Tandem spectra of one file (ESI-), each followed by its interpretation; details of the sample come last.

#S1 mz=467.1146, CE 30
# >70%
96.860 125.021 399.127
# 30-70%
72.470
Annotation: Ion C19H24NaO12-, likely [M-H+HCOONa]- of C18H24O10; structure open. This ion alone may not settle the call.

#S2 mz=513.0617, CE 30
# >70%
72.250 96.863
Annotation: Best ion formula, uncertain: C22H18NaO13-. This ion alone may not settle the call. Some main peaks are unassigned, so the spectrum may be mixed.

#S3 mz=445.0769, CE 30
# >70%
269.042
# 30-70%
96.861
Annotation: Losses from the precursor: C6H8O6 to 269.042. Ion C21H17O11-, likely [M-H]- of C21H18O11; structure open. Class: Flavonoids.
Candidates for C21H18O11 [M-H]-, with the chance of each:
- baicalin, O=C(O)C1OC(Oc2cc3oc(-c4ccccc4)cc(=O)c3c(O)c2O)C(O)C(O)C1O: 0.05
- O=C(O)C1OC(Oc2ccc(-c3coc4cc(O)cc(O)c4c3=O)cc2)C(O)C(O)C1O: 0.05
- apigenin-7-O-glucuronide, O=C(O)C1OC(Oc2cc(O)c3c(=O)cc(-c4ccc(O)cc4)oc3c2)C(O)C(O)C1O: 0.04
- other: 0.86
